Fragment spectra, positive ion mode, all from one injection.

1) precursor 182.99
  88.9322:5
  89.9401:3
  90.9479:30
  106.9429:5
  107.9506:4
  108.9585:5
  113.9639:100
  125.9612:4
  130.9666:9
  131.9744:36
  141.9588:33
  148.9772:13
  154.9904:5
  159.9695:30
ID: Reads as inorganic or metal-containing ion. tR 9.4 min.

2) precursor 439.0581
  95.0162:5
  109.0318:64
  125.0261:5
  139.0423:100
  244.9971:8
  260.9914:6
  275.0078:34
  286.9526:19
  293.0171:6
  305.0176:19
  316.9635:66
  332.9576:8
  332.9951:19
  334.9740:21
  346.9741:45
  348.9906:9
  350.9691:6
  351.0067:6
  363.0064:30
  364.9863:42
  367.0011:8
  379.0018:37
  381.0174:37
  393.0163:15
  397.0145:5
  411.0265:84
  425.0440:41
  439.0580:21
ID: Unassigned. tR 9.9 min.

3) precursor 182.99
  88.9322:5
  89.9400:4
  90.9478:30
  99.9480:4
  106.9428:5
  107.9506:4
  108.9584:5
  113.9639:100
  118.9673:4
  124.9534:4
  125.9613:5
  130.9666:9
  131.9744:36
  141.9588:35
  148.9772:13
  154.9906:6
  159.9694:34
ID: Reads as inorganic or metal-containing ion. tR 10.2 min.

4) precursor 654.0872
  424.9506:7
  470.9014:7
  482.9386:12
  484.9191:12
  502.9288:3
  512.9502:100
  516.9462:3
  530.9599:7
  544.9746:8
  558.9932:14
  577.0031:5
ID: Reads as inorganic or metal-containing ion. tR 10.3 min.

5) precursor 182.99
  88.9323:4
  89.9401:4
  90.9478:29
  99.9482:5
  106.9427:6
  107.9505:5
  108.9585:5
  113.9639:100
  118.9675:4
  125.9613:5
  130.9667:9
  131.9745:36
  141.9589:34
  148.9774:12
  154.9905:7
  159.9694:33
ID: Reads as inorganic or metal-containing ion. tR 10.5 min.

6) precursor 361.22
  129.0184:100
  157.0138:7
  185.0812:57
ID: No annotation. tR 10.5 min.

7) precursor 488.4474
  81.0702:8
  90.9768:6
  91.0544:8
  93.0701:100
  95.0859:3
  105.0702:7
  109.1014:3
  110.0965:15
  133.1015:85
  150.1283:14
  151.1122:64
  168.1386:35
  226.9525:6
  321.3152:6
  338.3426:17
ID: Not annotated. tR 10.8 min.

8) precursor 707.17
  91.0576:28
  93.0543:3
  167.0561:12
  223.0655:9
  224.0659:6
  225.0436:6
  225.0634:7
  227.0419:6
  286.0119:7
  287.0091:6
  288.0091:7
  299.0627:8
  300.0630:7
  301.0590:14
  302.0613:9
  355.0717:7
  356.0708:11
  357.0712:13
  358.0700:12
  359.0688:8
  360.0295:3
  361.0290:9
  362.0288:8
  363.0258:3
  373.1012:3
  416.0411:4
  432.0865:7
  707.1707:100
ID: Unknown. tR 10.9 min.

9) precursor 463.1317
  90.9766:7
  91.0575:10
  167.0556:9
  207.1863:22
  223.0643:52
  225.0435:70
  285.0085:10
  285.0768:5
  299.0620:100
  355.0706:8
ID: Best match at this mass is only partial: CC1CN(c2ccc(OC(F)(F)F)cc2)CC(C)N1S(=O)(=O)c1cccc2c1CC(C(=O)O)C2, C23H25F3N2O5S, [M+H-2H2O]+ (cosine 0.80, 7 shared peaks). tR 10.9 min.

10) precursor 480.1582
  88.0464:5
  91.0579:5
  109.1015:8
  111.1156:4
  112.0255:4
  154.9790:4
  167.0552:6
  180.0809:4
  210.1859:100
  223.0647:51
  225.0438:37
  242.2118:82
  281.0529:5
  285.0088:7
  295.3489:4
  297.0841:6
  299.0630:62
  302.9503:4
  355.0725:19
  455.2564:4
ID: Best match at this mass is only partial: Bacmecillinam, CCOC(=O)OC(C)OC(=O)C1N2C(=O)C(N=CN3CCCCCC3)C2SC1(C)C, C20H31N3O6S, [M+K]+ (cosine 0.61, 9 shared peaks). tR 10.9 min.

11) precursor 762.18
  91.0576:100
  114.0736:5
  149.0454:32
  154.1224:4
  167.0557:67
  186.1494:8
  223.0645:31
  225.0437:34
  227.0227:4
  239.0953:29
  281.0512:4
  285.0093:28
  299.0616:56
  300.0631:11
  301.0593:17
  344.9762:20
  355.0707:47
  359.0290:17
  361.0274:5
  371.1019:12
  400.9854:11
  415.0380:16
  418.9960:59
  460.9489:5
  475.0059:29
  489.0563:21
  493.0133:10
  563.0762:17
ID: Reads as siloxane background ion. tR 11.0 min.

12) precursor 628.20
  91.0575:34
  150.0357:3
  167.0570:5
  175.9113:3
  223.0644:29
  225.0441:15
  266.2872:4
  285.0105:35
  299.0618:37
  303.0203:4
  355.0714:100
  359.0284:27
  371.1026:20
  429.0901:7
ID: Reads as siloxane background ion. tR 11.0 min.

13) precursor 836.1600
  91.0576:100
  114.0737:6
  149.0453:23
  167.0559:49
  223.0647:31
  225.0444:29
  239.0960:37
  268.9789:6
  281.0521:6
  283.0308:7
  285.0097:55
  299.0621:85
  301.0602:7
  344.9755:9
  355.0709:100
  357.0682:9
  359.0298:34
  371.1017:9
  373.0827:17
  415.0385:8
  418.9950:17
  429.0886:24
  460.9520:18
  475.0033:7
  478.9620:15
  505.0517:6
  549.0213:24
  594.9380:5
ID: Reads as siloxane background ion. tR 11.1 min.

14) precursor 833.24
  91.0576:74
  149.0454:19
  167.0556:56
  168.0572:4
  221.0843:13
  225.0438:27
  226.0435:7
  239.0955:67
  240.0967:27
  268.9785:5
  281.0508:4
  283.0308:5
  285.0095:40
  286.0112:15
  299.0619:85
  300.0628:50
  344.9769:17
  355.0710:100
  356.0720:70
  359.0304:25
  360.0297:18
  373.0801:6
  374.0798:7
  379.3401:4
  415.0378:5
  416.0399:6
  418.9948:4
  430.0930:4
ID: Reads as siloxane background ion. tR 11.3 min.

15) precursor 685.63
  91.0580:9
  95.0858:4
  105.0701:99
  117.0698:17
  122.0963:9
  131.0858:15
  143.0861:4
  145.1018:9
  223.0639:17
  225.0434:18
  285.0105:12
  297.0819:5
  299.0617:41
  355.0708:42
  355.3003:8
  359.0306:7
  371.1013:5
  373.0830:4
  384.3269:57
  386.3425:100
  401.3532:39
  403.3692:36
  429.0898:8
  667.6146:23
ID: Not annotated. tR 11.3 min.

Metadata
Mass spectrometer: Q Exactive
Run type: blank
Project: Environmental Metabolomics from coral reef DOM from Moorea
